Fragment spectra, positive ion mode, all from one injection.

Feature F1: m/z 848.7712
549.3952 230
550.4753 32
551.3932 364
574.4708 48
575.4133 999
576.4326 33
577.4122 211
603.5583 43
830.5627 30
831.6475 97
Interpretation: Ion formula C53H102NO6+; adduct and structure open. A better scan would help confirm this. Some main peaks are unassigned, so the spectrum may be mixed. Retention 34.2 min.

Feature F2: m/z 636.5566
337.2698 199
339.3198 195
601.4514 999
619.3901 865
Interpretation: Tentative composition C39H74NO5+. A better scan would help confirm this. Some main peaks are unassigned, so the spectrum may be mixed. Retention 32.6 min.

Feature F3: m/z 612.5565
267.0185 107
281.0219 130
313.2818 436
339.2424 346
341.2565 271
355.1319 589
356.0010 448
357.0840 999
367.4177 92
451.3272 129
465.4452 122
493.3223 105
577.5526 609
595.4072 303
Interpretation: Tentative composition C37H74NO5+. A better scan would help confirm this. Some main peaks are unassigned, so the spectrum may be mixed. Retention 33.6 min.

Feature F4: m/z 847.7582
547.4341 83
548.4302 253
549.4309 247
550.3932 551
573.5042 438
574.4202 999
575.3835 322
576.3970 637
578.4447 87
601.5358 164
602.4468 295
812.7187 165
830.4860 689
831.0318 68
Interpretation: Tentative composition C53H100NO6+. What was isolated is the M+1 isotope of that ion. Retention 34.8 min.

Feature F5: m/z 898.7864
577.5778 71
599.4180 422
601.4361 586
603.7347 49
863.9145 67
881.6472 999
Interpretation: Tentative composition C57H104NO6+. A better scan would help confirm this. Some main peaks are unassigned, so the spectrum may be mixed. Retention 33.6 min.

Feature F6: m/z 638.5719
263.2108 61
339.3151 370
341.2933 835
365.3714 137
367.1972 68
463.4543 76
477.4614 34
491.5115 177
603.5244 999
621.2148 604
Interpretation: Tentative composition C39H76NO5+. A better scan would help confirm this. Retention 34.0 min.

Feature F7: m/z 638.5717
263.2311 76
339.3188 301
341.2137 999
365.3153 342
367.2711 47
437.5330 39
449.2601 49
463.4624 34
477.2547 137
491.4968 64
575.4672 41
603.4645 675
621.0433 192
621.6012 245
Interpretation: Tentative composition C39H76NO5+. A better scan would help confirm this. Some main peaks are unassigned, so the spectrum may be mixed. Retention 32.9 min.

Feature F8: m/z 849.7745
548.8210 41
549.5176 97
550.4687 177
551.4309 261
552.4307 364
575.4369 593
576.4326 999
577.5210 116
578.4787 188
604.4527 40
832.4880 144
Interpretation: Tentative composition C53H102NO6+. What was isolated is the M+1 isotope of that ion. Retention 32.6 min.

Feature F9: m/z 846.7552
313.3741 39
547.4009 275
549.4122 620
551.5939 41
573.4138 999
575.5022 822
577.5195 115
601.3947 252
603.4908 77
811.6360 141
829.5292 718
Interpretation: Tentative composition C53H100NO6+. Some main peaks are unassigned, so the spectrum may be mixed. Retention 34.6 min.

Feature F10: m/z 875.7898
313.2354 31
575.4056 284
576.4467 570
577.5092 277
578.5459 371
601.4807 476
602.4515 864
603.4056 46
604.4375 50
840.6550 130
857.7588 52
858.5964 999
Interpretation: Tentative composition C55H104NO6+. What was isolated is the M+1 isotope of that ion. Retention 33.1 min.

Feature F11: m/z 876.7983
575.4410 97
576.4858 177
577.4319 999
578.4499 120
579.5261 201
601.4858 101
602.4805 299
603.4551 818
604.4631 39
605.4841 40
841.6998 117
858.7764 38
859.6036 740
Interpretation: Tentative composition C55H106NO6+. A better scan would help confirm this. Some main peaks are unassigned, so the spectrum may be mixed. Retention 32.2 min.

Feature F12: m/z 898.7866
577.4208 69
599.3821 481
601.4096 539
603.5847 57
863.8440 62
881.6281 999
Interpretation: Tentative composition C57H104NO6+. Some main peaks are unassigned, so the spectrum may be mixed. Retention 34.7 min.

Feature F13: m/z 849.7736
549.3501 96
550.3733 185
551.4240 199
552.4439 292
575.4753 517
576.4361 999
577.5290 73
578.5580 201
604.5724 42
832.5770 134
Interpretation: Tentative composition C53H102NO6+. What was isolated is the M+1 isotope of that ion. Retention 34.8 min.

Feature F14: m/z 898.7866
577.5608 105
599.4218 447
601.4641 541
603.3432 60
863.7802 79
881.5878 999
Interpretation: Tentative composition C57H104NO6+. A better scan would help confirm this. Some main peaks are unassigned, so the spectrum may be mixed. Retention 32.5 min.

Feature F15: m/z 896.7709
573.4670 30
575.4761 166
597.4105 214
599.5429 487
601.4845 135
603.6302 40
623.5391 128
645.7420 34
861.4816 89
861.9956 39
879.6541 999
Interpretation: Tentative composition C57H102NO6+. Some main peaks are unassigned, so the spectrum may be mixed. Retention 32.2 min.

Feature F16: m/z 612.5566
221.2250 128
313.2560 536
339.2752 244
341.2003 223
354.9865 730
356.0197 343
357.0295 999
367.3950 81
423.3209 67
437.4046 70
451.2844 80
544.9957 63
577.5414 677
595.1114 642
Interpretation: Tentative composition C37H74NO5+. A better scan would help confirm this. Some main peaks are unassigned, so the spectrum may be mixed. Retention 34.6 min.

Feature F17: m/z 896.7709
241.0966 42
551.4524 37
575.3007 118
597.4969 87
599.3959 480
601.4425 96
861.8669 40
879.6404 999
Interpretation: Tentative composition C57H102NO6+. Some main peaks are unassigned, so the spectrum may be mixed. Retention 35.0 min.

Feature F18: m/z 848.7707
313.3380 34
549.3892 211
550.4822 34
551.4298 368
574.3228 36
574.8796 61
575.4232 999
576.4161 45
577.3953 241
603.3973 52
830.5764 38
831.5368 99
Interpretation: Tentative composition C53H102NO6+. A better scan would help confirm this. Some main peaks are unassigned, so the spectrum may be mixed. Retention 33.2 min.

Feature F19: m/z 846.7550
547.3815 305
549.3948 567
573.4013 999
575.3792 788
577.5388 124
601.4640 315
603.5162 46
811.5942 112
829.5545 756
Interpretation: Tentative composition C53H100NO6+. A better scan would help confirm this. Some main peaks are unassigned, so the spectrum may be mixed. Retention 32.4 min.

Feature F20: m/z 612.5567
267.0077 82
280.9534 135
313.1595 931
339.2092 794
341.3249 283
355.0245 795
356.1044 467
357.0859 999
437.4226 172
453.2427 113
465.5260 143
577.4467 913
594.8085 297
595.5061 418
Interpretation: Tentative composition C37H74NO5+. A better scan would help confirm this. Some main peaks are unassigned, so the spectrum may be mixed. Retention 32.4 min.

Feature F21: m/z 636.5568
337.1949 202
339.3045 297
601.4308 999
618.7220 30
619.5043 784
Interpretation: Tentative composition C39H74NO5+. A better scan would help confirm this. Some main peaks are unassigned, so the spectrum may be mixed. Retention 33.6 min.

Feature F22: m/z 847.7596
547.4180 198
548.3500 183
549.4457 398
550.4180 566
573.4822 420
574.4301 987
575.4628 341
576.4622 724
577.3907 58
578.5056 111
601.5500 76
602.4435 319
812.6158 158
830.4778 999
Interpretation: Tentative composition C53H100NO6+. What was isolated is the M+1 isotope of that ion. Retention 32.6 min.

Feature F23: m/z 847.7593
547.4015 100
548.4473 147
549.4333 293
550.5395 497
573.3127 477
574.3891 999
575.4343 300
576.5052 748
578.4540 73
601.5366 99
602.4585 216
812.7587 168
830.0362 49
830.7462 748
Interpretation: Tentative composition C53H100NO6+. What was isolated is the M+1 isotope of that ion. Retention 33.7 min.

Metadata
Source: Mus musculus
Acquired on: LTQ-FT Thermo Scientific
Run details: treatment: fasted, normal chow diet; method: phospholipid positive mode LC-MS, FT-ICR; genotype: wild type; material: hepatocyte lipid droplets
Title: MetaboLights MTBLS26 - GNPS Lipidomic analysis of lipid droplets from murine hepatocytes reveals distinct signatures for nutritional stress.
